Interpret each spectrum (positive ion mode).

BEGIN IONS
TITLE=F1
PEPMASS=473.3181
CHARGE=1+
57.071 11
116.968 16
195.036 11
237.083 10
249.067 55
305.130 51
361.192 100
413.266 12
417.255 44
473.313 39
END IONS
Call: Likely formula C29H45O3P ([M+H]+, ion C29H46O3P+). Elutes at 451 s.

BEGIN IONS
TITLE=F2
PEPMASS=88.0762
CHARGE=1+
58.066 2 C3H8N+ loss of CH2O
70.066 34 C4H8N+ loss of H2O
71.050 1
72.045 11 C3H6NO+ loss of CH4
72.081 2
72.999 2
88.076 100 C4H10NO+ (precursor)
END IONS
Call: Likely formula C4H9NO ([M+H]+, ion C4H10NO+). Elutes at 454 s.

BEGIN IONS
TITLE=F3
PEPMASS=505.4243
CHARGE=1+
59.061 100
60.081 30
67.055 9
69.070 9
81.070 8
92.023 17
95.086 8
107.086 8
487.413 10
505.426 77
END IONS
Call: Ion formula probably C32H57O4+. The call may need more than this one scan. Some main peaks are unassigned, so the spectrum may be mixed. Elutes at 454 s.

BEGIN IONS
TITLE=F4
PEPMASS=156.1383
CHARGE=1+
58.066 100 C3H8N+ loss of C6H10O
73.077 7
74.061 7 C3H8NO+ loss of C6H10
92.019 7
96.081 10 C6H10N+ loss of C3H8O
97.077 12
98.097 93 C6H12N+ loss of C3H6O
110.072 9
114.952 11
156.138 80 C9H18NO+ (precursor)
END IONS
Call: Tentatively Triacetonamine, CC1(C)CC(=O)CC(C)(C)N1 (C9H17NO, [M+H]+). Elutes at 455 s.
Possible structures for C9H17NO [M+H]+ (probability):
Triacetonamine, CC1(C)CC(=O)CC(C)(C)N1, p=0.65
other, p=0.35

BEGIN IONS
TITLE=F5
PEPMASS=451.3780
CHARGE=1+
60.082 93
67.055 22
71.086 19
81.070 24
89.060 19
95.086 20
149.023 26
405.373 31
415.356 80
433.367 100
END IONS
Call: Ion formula probably C28H51O4+. Elutes at 455 s.

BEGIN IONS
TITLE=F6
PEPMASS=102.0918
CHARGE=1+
53.003 27
58.066 17 C3H8N+ loss of C2H4O
59.050 100 C3H7O+ loss of C2H5N
60.045 15 C2H6NO+ loss of C3H6
60.053 8
61.029 39
72.081 7 C4H10N+ loss of CH2O
74.097 52 C4H12N+ loss of CO
84.089 7
102.092 10 C5H12NO+ (precursor)
END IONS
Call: Ion formula probably C5H12NO+. Elutes at 456 s.

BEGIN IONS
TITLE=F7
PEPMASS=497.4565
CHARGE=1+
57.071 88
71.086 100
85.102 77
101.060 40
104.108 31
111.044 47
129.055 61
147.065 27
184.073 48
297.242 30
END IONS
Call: By mass alone: 129.055 C6H9O3+, 111.044 C6H7O2+, 104.108 C5H14NO+, 101.060 C5H9O2+, 85.102 C6H13+, 71.086 C5H11+. Often a marker: 104.108 (choline); isomers are possible. No formula scored well. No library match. Elutes at 456 s.

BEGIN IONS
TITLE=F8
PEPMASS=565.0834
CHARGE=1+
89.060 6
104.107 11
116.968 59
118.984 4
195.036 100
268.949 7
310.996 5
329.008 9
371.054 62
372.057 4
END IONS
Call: By mass alone: 104.107 C5H14NO+, 89.060 C4H9O2+. No formula scored well. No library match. Elutes at 457 s.

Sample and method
Instrument: Q-Exactive MS
Study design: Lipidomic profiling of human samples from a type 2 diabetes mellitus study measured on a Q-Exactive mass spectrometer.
Run type: pooled QC
Dataset: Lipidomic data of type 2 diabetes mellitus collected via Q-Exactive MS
Tags: metabolomics
